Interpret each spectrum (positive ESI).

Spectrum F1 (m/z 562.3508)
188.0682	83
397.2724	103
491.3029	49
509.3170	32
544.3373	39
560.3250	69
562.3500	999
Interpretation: Likely Phe-DCA, CC(CCC(=O)NC(Cc1ccccc1)C(=O)O)C1CCC2C3CCC4CC(O)CCC4(C)C3CC(O)C12C or a close isomer (C33H49NO5, [M+Na]+). Likely class: Steroids and steroid derivatives. tR 379 s.
Ranked candidates for C33H49NO5 [M+Na]+: 0.14 Phe-DCA, CC(CCC(=O)NC(Cc1ccccc1)C(=O)O)C1CCC2C3CCC4CC(O)CCC4(C)C3CC(O)C12C | 0.03 CC(CCC(=O)NC(Cc1ccccc1)C(=O)O)C1CCC2C3C(O)CC4CCCCC4(C)C3CC(O)C12C (in silico) | 0.83 other
Annotated peaks: 188.0682 C9H11NNaO2+ | 397.2724 C26H37O3+ (C7H12NNaO2 lost) | 544.3373 C33H47NNaO4+ (H2O lost) | 562.3500 precursor

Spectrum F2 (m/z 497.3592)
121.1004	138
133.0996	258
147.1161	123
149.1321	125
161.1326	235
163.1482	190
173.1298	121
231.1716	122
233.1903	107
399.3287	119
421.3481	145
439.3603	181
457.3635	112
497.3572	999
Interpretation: Best ion formula, uncertain: C30H50NaO4+. tR 384 s.
Annotated peaks: 121.1004 C9H13+ | 147.1161 C11H15+ | 149.1321 C11H17+ | 161.1326 C12H17+ | 163.1482 C12H19+ | 231.1716 C14H24NaO+ | 497.3572 precursor

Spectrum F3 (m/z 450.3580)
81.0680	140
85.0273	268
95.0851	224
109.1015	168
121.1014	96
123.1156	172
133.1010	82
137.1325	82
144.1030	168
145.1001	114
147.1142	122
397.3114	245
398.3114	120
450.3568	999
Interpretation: Composition C27H48NO4+; not identified further. A better scan would help confirm this. tR 393 s.

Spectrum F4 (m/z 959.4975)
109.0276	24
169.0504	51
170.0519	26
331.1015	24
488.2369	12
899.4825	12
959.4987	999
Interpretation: Composition C49H76NaO17+; not identified further. This ion alone may not settle the call. tR 397 s.

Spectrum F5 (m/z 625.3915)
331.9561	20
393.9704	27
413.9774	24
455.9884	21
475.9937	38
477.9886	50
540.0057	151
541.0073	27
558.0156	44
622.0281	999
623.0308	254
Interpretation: Best ion formula, uncertain: C34H57O10+. This spectrum alone may not be enough to confirm it. Much of the strong signal is not assigned to this ion. tR 404 s.

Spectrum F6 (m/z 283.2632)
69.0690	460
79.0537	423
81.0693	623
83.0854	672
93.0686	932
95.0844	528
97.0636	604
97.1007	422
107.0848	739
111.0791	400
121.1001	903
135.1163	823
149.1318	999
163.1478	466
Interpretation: Likely formula C18H34O2 ([M+H]+, ion C18H35O2+). Likely class: Fatty Acyls. tR 428 s.
Annotated peaks: 69.0690 C5H9+ | 79.0537 C6H7+ | 81.0693 C6H9+ | 83.0854 C6H11+ | 93.0686 C7H9+ (C11H26O2 lost) | 95.0844 C7H11+ (C11H24O2 lost) | 97.0636 C6H9O+ (C12H26O lost) | 97.1007 C7H13+ (C11H22O2 lost) | 107.0848 C8H11+ (C10H24O2 lost) | 111.0791 C7H11O+ (C11H24O lost) | 121.1001 C9H13+ (C9H22O2 lost) | 135.1163 C10H15+ (C8H20O2 lost) | 149.1318 C11H17+ (C7H18O2 lost)

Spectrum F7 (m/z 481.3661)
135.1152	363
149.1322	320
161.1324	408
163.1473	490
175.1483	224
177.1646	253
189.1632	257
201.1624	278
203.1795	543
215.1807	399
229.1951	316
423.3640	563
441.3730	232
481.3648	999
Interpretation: Likely formula C30H50O3 ([M+Na]+, ion C30H50NaO3+). tR 438 s.
Annotated peaks: 149.1322 C11H17+ | 161.1324 C12H17+ | 163.1473 C12H19+ | 175.1483 C13H19+ | 189.1632 C14H21+ | 201.1624 C15H21+ | 203.1795 C15H23+ | 229.1951 C17H25+ | 441.3730 C30H49O2+ (HNaO lost) | 481.3648 precursor

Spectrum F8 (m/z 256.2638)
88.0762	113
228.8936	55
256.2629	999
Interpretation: Tentatively Palmitamide, CCCCCCCCCCCCCCCC(N)=O or a related isomer (C16H33NO, [M+H]+). A better scan would help confirm this. tR 469 s.
Ranked candidates for C16H33NO [M+H]+: 0.34 Palmitamide, CCCCCCCCCCCCCCCC(N)=O | 0.66 other
Annotated peaks: 88.0762 C4H10NO+ (C12H24 lost) | 256.2629 precursor

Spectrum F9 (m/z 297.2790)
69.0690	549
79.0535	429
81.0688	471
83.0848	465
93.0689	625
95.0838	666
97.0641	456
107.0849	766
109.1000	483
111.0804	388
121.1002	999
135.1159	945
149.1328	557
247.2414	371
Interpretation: Likely formula C19H36O2 ([M+H]+, ion C19H37O2+). Likely class: Fatty Acyls. tR 487 s.
Annotated peaks: 69.0690 C5H9+ | 79.0535 C6H7+ | 81.0688 C6H9+ | 83.0848 C6H11+ | 93.0689 C7H9+ | 97.0641 C6H9O+ | 107.0849 C8H11+ (C11H26O2 lost) | 109.1000 C8H13+ (C11H24O2 lost) | 111.0804 C7H11O+ (C12H26O lost) | 121.1002 C9H13+ (C10H24O2 lost) | 135.1159 C10H15+ (C9H22O2 lost) | 149.1328 C11H17+ (C8H20O2 lost) | 247.2414 C18H31+ (CH6O2 lost)

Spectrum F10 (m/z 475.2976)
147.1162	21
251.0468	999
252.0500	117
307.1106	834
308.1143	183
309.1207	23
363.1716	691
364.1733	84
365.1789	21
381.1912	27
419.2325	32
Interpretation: Likely formula C28H43O4P ([M+H]+, ion C28H44O4P+). Likely class: Organic phosphoric acids and derivatives. tR 493 s.
Ranked candidates for C28H43O4P [M+H]+: 0.30 bis(2,4-ditert-butylphenyl) hydrogen phosphate, CC(C)(C)c1ccc(OP(=O)(O)Oc2ccc(C(C)(C)C)cc2C(C)(C)C)c(C(C)(C)C)c1 | 0.07 bis(2,6-ditert-butylphenyl) hydrogen phosphate, CC(C)(C)c1cccc(C(C)(C)C)c1OP(=O)(O)Oc1c(C(C)(C)C)cccc1C(C)(C)C | 0.04 CC(C)(C)CC(C)(C)c1ccc(OP(=O)(O)Oc2ccc(C(C)(C)CC(C)(C)C)cc2)cc1 | 0.03 bis(3,5-ditert-butylphenyl) hydrogen phosphate, CC(C)(C)c1cc(OP(=O)(O)Oc2cc(C(C)(C)C)cc(C(C)(C)C)c2)cc(C(C)(C)C)c1 | 0.56 other
Annotated peaks: 363.1716 C20H28O4P+ (C8H16 lost)

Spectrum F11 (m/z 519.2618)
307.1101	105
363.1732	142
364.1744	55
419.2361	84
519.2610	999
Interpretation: Best ion formula, uncertain: C32H36N2NaO3+. This ion alone may not settle the call. tR 495 s.
Annotated peaks: 307.1101 C23H15O+ | 363.1732 C27H23O+ (C5H13N2NaO2 lost) | 419.2361 C31H31O+ (CH5N2NaO2 lost) | 519.2610 precursor

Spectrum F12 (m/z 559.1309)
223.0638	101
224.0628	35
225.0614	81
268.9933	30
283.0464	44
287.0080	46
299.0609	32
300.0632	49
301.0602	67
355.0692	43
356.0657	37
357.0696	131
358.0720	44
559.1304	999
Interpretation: Reads as siloxane background ion. A better scan would help confirm this. tR 505 s.

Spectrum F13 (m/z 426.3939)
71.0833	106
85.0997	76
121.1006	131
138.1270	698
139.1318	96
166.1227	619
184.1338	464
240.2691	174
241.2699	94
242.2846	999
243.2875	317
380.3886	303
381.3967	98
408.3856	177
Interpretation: Mass differences fit CH2O2 to 380.3886. Low-mass fragments fit 166.1227 C10H16NO+, 138.1270 C9H16N+, 121.1006 C9H13+. tR 519 s.

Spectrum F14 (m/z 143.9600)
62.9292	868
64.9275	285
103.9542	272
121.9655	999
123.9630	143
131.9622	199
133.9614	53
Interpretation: Reads as inorganic or metal-containing ion. tR 532 s.

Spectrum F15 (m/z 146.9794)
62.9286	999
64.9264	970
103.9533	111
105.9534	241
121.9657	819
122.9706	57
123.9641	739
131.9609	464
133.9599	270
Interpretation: Reads as inorganic or metal-containing ion. tR 541 s.

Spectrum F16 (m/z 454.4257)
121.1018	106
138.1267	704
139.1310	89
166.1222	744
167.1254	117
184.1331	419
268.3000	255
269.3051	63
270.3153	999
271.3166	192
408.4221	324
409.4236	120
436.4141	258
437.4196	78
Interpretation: Tentatively 10-(octadecylamino)-10-oxodecanoic acid, CCCCCCCCCCCCCCCCCCNC(=O)CCCCCCCCC(=O)O or a related isomer (C28H55NO3, [M+H]+). Likely class: Fatty Acyls. tR 551 s.
Ranked candidates for C28H55NO3 [M+H]+: 0.69 10-(octadecylamino)-10-oxodecanoic acid, CCCCCCCCCCCCCCCCCCNC(=O)CCCCCCCCC(=O)O | 0.31 other
Annotated peaks: 138.1267 C9H16N+ | 166.1222 C10H16NO+ | 184.1331 C10H18NO2+ | 268.3000 C18H38N+ (C10H18O3 lost) | 270.3153 C18H40N+ (C10H16O3 lost) | 436.4141 C28H54NO2+ (H2O lost)

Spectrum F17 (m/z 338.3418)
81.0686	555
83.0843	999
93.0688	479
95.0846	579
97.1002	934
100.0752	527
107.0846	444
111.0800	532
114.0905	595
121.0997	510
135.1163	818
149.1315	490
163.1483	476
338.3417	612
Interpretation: Likely formula C22H43NO ([M+H]+, ion C22H44NO+). Likely class: Fatty Acyls. tR 552 s.
Annotated peaks: 81.0686 C6H9+ | 83.0843 C6H11+ | 93.0688 C7H9+ | 95.0846 C7H11+ | 97.1002 C7H13+ | 100.0752 C5H10NO+ | 107.0846 C8H11+ | 111.0800 C7H11O+ | 114.0905 C6H12NO+ | 135.1163 C10H15+ | 149.1315 C11H17+ (C11H27NO lost) | 163.1483 C12H19+ (C10H25NO lost) | 338.3417 precursor

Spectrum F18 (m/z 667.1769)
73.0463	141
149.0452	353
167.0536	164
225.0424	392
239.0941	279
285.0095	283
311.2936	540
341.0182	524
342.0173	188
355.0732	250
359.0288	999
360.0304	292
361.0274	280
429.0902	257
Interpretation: Reads as siloxane background ion. tR 569 s.

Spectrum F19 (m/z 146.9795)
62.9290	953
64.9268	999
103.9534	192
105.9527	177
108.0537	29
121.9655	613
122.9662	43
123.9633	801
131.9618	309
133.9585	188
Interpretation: Reads as inorganic or metal-containing ion. tR 572 s.

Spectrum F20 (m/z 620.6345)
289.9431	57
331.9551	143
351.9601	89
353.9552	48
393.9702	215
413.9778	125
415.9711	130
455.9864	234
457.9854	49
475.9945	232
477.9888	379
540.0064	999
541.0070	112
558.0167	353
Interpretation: Reads as inorganic or metal-containing ion. A better scan would help confirm this. tR 577 s.

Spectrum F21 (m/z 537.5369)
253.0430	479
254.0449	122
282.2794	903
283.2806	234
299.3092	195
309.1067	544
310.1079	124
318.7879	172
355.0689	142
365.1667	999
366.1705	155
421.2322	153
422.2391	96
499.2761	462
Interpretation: Composition C34H69N2O2+; not identified further. Much of the strong signal is not assigned to this ion. tR 582 s.

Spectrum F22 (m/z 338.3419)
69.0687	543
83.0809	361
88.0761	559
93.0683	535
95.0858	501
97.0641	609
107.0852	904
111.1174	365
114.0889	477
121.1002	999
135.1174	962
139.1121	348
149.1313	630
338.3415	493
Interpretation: Likely formula C22H43NO ([M+H]+, ion C22H44NO+). tR 583 s.
Annotated peaks: 69.0687 C5H9+ | 88.0761 C4H10NO+ | 95.0858 C7H11+ | 97.0641 C6H9O+ | 107.0852 C8H11+ | 111.1174 C8H15+ | 121.1002 C9H13+ | 139.1121 C9H15O+ (C13H29N lost) | 149.1313 C11H17+ (C11H27NO lost) | 338.3415 precursor

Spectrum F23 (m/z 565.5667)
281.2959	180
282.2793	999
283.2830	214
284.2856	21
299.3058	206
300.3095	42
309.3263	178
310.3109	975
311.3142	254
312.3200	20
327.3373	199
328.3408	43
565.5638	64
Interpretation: Best ion formula, uncertain: C36H73N2O2+. This spectrum alone may not be enough to confirm it. tR 585 s.

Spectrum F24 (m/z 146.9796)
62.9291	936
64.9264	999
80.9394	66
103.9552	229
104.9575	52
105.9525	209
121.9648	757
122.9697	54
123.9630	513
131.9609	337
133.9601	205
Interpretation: Reads as inorganic or metal-containing ion. tR 605 s.

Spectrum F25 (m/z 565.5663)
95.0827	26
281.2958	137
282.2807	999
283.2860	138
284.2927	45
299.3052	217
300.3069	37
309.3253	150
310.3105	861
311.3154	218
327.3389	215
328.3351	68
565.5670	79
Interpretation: Best ion formula, uncertain: C36H73N2O2+. This spectrum alone may not be enough to confirm it. tR 616 s.

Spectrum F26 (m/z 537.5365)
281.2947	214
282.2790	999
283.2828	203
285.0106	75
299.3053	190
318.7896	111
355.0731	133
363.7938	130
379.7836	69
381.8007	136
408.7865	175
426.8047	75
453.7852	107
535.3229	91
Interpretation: Best ion formula, uncertain: C34H69N2O2+. tR 620 s.
Ranked candidates for C34H68N2O2 [M+H]+: 0.34 N-[2-(hexadecanoylamino)ethyl]hexadecanamide, CCCCCCCCCCCCCCCC(=O)NCCNC(=O)CCCCCCCCCCCCCCC | 0.04 2-hexyl-N-[2-(2-hexyldecanoylamino)ethyl]decanamide, CCCCCCCCC(CCCCCC)C(=O)NCCNC(=O)C(CCCCCC)CCCCCCCC | 0.62 other
Annotated peaks: 281.2947 C18H37N2+ | 282.2790 C18H36NO+ | 299.3053 C18H39N2O+

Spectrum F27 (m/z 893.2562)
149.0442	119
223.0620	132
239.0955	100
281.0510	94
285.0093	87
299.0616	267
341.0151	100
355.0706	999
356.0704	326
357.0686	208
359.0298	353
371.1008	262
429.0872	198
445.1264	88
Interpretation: Reads as siloxane background ion. tR 623 s.

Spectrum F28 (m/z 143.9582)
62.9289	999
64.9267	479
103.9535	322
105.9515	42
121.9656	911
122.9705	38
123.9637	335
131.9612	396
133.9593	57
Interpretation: Reads as inorganic or metal-containing ion. tR 630 s.

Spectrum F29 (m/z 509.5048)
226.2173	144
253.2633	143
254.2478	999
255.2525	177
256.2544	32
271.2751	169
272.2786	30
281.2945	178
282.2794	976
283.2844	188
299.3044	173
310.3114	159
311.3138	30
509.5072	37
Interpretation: Tentatively N-[2-(tetradecanoylamino)ethyl]hexadecanamide, CCCCCCCCCCCCCCCC(=O)NCCNC(=O)CCCCCCCCCCCCC or a related isomer (C32H64N2O2, [M+H]+). Likely class: Fatty Acyls. tR 638 s.
Ranked candidates for C32H64N2O2 [M+H]+: 0.50 N-[2-(tetradecanoylamino)ethyl]hexadecanamide, CCCCCCCCCCCCCCCC(=O)NCCNC(=O)CCCCCCCCCCCCC | 0.50 other
Annotated peaks: 253.2633 C16H33N2+ | 254.2478 C16H32NO+ | 281.2945 C18H37N2+ | 282.2794 C18H36NO+ | 299.3044 C18H39N2O+ | 509.5072 precursor

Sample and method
Sample origin: Acinonyx jubatus
MS platform: maXis
Title: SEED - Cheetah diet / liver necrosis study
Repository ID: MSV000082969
